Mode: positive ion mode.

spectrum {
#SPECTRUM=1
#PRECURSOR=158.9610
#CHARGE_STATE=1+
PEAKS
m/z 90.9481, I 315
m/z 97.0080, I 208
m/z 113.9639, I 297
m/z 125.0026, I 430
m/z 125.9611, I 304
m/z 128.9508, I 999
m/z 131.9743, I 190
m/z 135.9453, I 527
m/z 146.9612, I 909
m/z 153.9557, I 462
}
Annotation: Reads as inorganic or metal-containing ion. (p = 0.80). Retention 2.3 min.

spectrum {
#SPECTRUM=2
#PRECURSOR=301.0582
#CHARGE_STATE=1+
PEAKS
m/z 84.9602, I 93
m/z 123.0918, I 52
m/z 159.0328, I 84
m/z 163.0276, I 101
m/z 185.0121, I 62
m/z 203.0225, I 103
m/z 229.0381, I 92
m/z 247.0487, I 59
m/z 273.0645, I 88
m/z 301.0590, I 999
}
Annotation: Reads as metal adduct ion. (p = 0.79). Retention 2.4 min.

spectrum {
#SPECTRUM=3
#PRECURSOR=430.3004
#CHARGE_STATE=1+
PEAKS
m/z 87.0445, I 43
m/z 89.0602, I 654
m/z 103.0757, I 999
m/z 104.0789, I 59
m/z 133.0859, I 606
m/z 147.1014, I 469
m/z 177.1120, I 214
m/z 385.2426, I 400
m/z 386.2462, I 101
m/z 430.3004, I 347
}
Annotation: Losses from the precursor: C2H7N to 385.2426. Low-mass fragments fit 89.0602 C4H9O2+. Commonly read as 89.0602 (polyethylene glycol unit), though other structures fit. Retention 2.4 min.

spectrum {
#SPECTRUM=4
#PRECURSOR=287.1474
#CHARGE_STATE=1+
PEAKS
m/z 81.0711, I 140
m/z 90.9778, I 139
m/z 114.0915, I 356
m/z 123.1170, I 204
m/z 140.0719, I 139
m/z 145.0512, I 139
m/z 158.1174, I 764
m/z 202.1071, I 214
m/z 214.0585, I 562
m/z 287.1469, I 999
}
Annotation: Best ion formula, uncertain: C13H20N4NaO2+. Another ion of the same compound would help confirm this. (p = 0.77). Retention 2.3 min.
Peaks:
287.1469: C13H20N4NaO2+ precursor
214.0585: C9H9N3NaO2+ (C4H11N lost)
158.1174: C8H16NO2+
145.0512: C7H5N4+
140.0719: C7H10NO2+
123.1170: C9H15+
114.0915: C6H12NO+
90.9778: C3NaO2+
81.0711: C6H9+

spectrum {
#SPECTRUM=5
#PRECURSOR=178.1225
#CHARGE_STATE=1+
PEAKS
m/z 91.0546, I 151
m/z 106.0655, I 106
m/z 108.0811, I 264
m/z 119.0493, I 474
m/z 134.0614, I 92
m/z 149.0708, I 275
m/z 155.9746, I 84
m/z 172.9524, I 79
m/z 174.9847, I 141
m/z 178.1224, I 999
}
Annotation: C11H16NO+; most likely C11H15NO as [M+H]+. No structure assigned. (p = 0.87). Retention 2.3 min.
Peaks:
178.1224: C11H16NO+ precursor
134.0614: C8H8NO+ (C3H8 lost)
119.0493: C8H7O+ (C3H9N lost)
108.0811: C7H10N+ (C4H6O lost)
106.0655: C7H8N+ (C4H8O lost)
91.0546: C7H7+ (C4H9NO lost)

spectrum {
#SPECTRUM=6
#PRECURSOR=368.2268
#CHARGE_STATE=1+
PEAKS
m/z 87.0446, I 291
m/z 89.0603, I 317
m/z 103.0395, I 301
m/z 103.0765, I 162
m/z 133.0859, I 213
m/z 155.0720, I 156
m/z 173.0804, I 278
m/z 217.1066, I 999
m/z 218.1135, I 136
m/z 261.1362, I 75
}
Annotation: Low-mass fragments fit 89.0603 C4H9O2+, 87.0446 C4H7O2+. Commonly read as 89.0603 (polyethylene glycol unit), though other structures fit. Retention 2.3 min.

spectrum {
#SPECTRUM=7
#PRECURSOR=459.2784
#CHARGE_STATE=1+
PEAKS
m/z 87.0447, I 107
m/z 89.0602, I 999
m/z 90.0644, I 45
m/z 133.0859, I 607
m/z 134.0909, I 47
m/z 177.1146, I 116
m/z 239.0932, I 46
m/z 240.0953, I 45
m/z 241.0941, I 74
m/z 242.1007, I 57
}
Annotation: Likely decaethylene glycol, OCCOCCOCCOCCOCCOCCOCCOCCOCCOCCO (C20H42O11, [M+H]+). (p = 0.90). Retention 2.4 min.
Peaks:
241.0941: C8H17O8+
239.0932: C12H15O5+
177.1146: C8H17O4+ from *CCOCCOCCOCCO
89.0602: C4H9O2+ from *CCOCCO
87.0447: C4H7O2+
Ranked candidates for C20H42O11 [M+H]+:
decaethylene glycol, OCCOCCOCCOCCOCCOCCOCCOCCOCCOCCO 0.90
not listed 0.10

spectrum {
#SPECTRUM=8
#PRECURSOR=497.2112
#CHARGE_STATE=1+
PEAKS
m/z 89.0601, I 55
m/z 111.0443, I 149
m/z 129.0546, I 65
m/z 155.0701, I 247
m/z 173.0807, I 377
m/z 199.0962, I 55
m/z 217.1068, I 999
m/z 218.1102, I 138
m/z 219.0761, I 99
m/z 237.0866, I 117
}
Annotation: Likely magnesium adduct ion: MgC17H37N4O9S+. A better scan would help confirm this. (p = 0.65). Retention 2.4 min.

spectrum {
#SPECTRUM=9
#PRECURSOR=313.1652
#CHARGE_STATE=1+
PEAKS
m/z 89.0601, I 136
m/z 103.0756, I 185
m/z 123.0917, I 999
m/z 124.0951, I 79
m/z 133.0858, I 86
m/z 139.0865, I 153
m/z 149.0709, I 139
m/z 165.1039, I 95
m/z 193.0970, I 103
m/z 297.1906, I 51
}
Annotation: Ranked ion formulas (unconfirmed): C17H21N4O2+ 0.19. Low-mass fragments fit 89.0601 C4H9O2+. Retention 2.3 min.

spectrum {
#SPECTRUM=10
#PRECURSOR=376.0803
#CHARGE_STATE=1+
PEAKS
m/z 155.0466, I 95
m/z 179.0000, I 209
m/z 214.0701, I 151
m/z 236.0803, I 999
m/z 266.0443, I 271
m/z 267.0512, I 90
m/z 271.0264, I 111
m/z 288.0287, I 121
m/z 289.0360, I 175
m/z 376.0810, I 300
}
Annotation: Ranked ion formulas (unconfirmed): C13H18N3O8S+ 0.25. Retention 2.4 min.

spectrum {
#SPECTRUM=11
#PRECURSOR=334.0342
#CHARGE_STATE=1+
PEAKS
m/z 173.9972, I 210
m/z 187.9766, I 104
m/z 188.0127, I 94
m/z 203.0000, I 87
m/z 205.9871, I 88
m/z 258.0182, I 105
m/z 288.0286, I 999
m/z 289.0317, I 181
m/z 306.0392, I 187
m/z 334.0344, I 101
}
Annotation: Likely iron adduct ion: FeC11H18O8+. (p = 0.80). Retention 2.4 min.

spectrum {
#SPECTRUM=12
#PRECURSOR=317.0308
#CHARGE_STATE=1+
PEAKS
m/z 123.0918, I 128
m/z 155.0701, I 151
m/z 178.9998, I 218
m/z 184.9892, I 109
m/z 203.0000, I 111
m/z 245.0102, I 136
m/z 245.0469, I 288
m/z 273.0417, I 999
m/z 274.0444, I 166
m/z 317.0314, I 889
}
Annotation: Ranked ion formulas (unconfirmed): C9H15KN2O6P+ 0.13; C13H11ClN2NaO4+ 0.09. Losses from the precursor: CO2 to 273.0417, C5H8O4 to 184.9892. Retention 2.4 min.

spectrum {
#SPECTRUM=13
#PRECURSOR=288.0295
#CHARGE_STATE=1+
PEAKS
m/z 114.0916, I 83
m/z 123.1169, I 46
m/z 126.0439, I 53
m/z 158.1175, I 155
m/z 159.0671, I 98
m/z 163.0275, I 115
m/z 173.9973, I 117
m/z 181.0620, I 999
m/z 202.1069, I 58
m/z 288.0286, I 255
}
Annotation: Ranked ion formulas (unconfirmed): C11H12Cl2N3O2+ 0.18. Retention 2.4 min.

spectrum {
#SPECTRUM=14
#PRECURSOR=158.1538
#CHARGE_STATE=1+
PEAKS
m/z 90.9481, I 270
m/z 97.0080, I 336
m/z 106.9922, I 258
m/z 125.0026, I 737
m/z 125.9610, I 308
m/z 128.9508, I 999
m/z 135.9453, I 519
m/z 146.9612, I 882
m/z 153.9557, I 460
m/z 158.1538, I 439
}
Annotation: C9H20NO+; most likely C9H19NO as [M+H]+. No structure assigned. Some main peaks are unassigned, so the spectrum may be mixed. Retention 2.3 min.

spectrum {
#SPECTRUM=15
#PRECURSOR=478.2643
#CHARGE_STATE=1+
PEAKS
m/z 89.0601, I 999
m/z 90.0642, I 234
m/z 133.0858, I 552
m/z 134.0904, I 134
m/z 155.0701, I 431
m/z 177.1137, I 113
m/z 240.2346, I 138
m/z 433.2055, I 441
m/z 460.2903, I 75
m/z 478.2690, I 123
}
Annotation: Ranked ion formulas (unconfirmed): C22H40NO10+ 0.34. Losses from the precursor: C2H7N to 433.2055. Low-mass fragments fit 89.0601 C4H9O2+. Commonly read as 89.0601 (polyethylene glycol unit), though other structures fit. Retention 2.3 min.

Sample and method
Species: Homo sapiens
MS platform: Q Exactive
Preparation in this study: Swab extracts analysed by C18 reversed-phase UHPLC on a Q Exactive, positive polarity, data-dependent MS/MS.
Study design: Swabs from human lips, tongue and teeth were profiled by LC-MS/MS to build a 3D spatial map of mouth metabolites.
Method: C18 RP-UHPLC, Q Exactive, positive mode
Material: mouth swab
Title: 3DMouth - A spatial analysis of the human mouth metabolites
Tags: Human, Swab, Mouth, Teeth
Accession: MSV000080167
